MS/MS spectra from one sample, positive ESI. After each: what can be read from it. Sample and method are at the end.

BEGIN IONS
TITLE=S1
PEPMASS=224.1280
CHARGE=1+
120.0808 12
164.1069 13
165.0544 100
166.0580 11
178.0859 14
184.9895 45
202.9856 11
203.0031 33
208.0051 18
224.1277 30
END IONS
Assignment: Ion formula probably C12H18NO3+. Confidence 0.87. Retention 0.7 min.
Fragment ions: 120.0808: C8H10N+; 164.1069: C10H14NO+; 165.0544: C9H9O3+; 178.0859: C10H12NO2+; 224.1277: C12H18NO3+ precursor

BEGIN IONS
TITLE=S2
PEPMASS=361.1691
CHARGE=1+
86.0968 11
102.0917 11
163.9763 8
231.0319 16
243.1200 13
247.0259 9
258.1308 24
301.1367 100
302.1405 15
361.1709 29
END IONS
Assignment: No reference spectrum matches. Tentative formulas, best first: C18H25N4O2S+ 0.10. Fragments with one fitting formula: 102.0917 C5H12NO+, 86.0968 C5H12N+. Retention 0.8 min.

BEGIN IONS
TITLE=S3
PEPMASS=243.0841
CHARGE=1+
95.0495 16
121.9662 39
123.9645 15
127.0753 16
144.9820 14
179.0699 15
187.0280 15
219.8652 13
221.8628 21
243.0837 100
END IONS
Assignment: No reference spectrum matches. No formula scored well. Neutral losses: CH2O2 + H2O to 179.0699. Fragments with one fitting formula: 127.0753 C7H11O2+. Retention 0.8 min.

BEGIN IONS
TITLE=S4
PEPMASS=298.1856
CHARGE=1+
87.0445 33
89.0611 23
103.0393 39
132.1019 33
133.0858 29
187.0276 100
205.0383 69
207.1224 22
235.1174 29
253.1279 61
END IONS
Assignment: The ion is C12H28NO7+. A better scan would help confirm this. Retention 0.8 min.

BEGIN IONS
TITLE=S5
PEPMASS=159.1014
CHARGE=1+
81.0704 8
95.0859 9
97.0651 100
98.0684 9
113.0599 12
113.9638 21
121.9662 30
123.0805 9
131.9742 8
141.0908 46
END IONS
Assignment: Likely formula C8H14O3 ([M+H]+, ion C8H15O3+). Confidence 0.83. Retention 0.8 min.
Fragment ions: 81.0704: C6H9+; 95.0859: C7H11+; 97.0651: C6H9O+; 113.0599: C6H9O2+; 123.0805: C8H11O+; 141.0908: C8H13O2+

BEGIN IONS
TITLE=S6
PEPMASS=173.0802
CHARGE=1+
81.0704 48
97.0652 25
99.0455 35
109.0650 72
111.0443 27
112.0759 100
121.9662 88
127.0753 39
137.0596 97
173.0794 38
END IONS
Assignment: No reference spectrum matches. No formula scored well. Neutral losses: 2 H2O to 137.0596, CH2O2 to 127.0753, CH2O2 + H2O to 109.0650. Fragments with one fitting formula: 127.0753 C7H11O2+, 112.0759 C6H10NO+, 111.0443 C6H7O2+, 109.0650 C7H9O+, 97.0652 C6H9O+, 81.0704 C6H9+. Retention 0.8 min.

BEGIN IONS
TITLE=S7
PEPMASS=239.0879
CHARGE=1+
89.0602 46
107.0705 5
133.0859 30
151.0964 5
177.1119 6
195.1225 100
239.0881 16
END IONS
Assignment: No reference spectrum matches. No formula scored well. Fragments with one fitting formula: 133.0859 C6H13O3+, 107.0705 C4H11O3+, 89.0602 C4H9O2+. Often a marker: 133.0859 (polyethylene glycol unit), 89.0602 (polyethylene glycol unit); isomers are possible. Retention 0.8 min.

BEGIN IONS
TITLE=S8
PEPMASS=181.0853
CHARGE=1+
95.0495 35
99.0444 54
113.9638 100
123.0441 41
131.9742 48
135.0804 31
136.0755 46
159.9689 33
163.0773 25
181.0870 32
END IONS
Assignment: Ion formula probably C10H13O3+. Retention 0.8 min.

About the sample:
Source given for the study: environmental samples
Acquired on: Q Exactive
This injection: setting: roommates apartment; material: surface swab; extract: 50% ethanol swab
Title: MS Human Habitat Group 4
Tags: Room, floor, furniture, environment
Accession: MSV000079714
